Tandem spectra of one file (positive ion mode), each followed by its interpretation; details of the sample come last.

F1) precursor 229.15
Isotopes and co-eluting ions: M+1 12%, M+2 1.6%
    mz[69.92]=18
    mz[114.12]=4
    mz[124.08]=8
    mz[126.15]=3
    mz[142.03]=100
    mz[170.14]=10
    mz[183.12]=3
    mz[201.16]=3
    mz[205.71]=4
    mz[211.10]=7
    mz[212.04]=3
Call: Best ion formula, uncertain: C11H21N2O3+. The call may need more than this one scan. RT = 703 s CE 35.

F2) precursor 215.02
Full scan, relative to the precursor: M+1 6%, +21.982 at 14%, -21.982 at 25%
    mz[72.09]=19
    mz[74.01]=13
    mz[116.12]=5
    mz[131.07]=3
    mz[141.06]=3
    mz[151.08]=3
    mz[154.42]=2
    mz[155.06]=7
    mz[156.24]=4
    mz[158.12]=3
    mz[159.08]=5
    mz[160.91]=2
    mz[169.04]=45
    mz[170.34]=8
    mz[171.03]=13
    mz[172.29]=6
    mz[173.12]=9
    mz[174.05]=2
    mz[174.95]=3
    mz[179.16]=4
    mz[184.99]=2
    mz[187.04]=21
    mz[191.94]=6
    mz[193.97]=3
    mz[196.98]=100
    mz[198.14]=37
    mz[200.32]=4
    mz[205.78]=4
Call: Best ion formula, uncertain: C6H8NaO7+. The call may need more than this one scan. RT = 527 s CE 35.

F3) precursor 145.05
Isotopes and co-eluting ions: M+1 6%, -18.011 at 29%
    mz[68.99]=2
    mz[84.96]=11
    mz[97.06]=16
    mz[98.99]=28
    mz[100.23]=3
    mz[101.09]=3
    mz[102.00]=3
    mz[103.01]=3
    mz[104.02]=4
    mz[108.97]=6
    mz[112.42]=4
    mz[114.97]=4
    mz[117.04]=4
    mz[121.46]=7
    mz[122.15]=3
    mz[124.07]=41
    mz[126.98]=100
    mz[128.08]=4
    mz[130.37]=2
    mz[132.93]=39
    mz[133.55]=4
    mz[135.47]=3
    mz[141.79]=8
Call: Best ion formula, uncertain: C6H9O4+. The call may need more than this one scan. RT = 719 s CE 35.

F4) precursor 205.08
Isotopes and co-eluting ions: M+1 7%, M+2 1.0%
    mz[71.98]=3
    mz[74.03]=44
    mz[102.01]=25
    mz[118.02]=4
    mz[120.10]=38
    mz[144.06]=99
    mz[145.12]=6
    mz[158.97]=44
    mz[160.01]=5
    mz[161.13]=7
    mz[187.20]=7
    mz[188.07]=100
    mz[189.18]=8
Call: Best ion formula, uncertain: C7H13N2O5+. The call may need more than this one scan. RT = 509 s CE 35.

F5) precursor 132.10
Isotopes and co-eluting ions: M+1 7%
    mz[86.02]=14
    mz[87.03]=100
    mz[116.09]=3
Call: Best ion formula, uncertain: C6H14NO2+. The call may need more than this one scan. RT = 713 s CE 35.

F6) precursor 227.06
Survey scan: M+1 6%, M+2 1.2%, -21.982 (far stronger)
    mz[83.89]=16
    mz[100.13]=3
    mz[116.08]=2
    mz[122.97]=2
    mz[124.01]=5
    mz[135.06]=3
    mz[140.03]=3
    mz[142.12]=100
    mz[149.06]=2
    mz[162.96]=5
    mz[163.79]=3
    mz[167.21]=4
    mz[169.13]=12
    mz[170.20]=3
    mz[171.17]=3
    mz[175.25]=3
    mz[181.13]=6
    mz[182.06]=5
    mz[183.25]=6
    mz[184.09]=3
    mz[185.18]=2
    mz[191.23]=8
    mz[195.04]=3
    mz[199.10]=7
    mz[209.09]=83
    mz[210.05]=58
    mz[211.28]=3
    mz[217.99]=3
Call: Best ion formula, uncertain: C13H11N2S+. The call may need more than this one scan. RT = 625 s CE 35.

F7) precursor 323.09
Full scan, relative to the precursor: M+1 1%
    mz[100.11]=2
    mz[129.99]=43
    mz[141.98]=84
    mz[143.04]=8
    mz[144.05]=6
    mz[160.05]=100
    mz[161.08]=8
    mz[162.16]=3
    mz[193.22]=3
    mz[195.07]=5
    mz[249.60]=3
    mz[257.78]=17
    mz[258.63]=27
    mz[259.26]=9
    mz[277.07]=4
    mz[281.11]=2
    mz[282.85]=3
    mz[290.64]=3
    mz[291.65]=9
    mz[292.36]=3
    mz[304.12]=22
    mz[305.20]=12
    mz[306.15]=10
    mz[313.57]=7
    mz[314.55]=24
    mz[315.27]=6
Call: Reads as multiply charged ion. Another ion of the same compound would help confirm this. RT = 768 s CE 35.

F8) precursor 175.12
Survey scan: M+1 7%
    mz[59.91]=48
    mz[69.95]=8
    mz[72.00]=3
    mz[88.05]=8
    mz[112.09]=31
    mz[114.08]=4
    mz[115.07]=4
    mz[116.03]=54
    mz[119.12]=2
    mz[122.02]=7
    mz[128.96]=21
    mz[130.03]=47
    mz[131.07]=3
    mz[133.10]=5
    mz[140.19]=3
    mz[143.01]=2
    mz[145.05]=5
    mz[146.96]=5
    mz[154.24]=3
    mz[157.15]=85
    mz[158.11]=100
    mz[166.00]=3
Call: Best ion formula, uncertain: C6H15N4O2+. The call may need more than this one scan. RT = 444 s CE 35.

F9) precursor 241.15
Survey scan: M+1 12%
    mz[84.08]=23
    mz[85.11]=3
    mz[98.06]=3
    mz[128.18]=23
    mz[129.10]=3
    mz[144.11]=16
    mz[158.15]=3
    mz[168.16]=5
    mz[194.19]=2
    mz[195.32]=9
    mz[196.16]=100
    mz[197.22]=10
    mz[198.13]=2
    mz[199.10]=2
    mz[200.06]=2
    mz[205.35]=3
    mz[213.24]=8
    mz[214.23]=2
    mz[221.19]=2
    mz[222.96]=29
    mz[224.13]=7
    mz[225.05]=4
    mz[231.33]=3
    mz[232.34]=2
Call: Best ion formula, uncertain: C12H21N2O3+. The call may need more than this one scan. RT = 727 s CE 35.

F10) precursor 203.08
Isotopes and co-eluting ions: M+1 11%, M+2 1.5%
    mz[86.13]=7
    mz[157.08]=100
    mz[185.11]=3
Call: Best ion formula, uncertain: C11H11N2O2+. The call may need more than this one scan. RT = 788 s CE 35.

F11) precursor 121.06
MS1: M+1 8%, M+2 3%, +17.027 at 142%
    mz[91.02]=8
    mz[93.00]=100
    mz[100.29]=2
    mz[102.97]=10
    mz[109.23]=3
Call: Best ion formula, uncertain: C8H9O+. The call may need more than this one scan. RT = 749 s CE 35.

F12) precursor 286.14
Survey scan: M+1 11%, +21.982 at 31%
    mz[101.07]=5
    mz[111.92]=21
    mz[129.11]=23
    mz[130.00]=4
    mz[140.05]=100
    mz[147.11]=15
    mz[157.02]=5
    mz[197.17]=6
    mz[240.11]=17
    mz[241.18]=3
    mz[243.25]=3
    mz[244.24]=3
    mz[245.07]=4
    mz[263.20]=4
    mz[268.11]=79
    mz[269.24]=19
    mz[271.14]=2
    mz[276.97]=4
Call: Best ion formula, uncertain: C12H20N3O5+. The call may need more than this one scan. RT = 841 s CE 35.

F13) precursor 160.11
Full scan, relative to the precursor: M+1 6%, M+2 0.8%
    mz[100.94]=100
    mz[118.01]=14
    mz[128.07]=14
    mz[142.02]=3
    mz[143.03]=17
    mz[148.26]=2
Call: Best ion formula, uncertain: C6H14N3O2+. The call may need more than this one scan. RT = 787 s CE 35.

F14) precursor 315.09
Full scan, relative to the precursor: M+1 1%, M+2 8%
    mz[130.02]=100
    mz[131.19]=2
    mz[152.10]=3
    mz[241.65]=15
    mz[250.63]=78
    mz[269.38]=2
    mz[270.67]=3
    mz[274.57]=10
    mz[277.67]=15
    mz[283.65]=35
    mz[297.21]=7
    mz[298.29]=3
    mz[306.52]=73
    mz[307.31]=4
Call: Reads as multiply charged ion. Another ion of the same compound would help confirm this. RT = 731 s CE 35.

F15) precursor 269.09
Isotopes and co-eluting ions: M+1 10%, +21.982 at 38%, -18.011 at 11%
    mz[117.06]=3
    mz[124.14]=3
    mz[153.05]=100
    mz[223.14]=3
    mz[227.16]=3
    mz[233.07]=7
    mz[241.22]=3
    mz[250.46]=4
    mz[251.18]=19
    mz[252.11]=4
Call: Best ion formula, uncertain: C10H13N4O5+. The call may need more than this one scan. RT = 833 s CE 35.
Structure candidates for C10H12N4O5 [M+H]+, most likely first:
Inosine, O=c1nc[nH]c2c1ncn2C1OC(CO)C(O)C1O (49%)
Allopurinol riboside, OCC1OC(n2ncc3c(O)ncnc32)C(O)C1O (8%)
not listed (43%)

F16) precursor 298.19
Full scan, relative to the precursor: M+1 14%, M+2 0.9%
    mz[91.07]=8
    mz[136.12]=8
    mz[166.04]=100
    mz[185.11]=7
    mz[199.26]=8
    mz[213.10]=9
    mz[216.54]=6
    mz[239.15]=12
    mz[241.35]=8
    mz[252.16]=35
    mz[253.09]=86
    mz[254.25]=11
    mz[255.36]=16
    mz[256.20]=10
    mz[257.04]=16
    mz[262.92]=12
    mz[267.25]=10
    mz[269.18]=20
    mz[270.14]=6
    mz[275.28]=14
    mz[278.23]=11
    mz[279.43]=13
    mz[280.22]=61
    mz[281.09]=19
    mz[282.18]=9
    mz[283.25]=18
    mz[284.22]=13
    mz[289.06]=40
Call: Best ion formula, uncertain: C12H28NO7+. The call may need more than this one scan. RT = 836 s CE 35.

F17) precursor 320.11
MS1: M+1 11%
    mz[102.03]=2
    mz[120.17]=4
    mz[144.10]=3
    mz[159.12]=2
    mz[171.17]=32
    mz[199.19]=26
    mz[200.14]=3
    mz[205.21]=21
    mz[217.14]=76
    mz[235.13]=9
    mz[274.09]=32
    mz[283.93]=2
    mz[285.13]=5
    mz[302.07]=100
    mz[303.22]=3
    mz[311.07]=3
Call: Best ion formula, uncertain: C11H18N3O8+. The call may need more than this one scan. RT = 804 s CE 35.

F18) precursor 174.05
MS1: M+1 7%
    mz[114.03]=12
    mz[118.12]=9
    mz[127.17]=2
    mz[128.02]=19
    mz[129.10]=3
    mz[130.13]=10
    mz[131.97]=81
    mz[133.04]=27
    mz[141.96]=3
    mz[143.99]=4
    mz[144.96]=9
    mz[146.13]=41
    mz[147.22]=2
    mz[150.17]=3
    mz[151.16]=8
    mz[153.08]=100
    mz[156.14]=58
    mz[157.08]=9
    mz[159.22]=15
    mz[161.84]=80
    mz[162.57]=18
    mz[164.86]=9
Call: Best ion formula, uncertain: C10H8NO2+. The call may need more than this one scan. RT = 806 s CE 35.

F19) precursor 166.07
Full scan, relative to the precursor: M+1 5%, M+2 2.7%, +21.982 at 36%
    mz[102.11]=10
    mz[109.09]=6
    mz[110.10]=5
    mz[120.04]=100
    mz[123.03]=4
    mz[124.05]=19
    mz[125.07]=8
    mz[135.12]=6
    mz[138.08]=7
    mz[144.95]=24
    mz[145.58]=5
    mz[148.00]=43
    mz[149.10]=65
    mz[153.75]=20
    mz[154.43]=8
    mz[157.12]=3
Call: Best ion formula, uncertain: C6H8N5O+. The call may need more than this one scan. RT = 713 s CE 35.

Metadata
Listed for the study as a whole: Medicago truncatula, blank sample
MS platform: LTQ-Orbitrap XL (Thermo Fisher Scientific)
This injection: organism: Medicago truncatula; cultivar: Jemalong A17; treatment: 34S-labeled
Data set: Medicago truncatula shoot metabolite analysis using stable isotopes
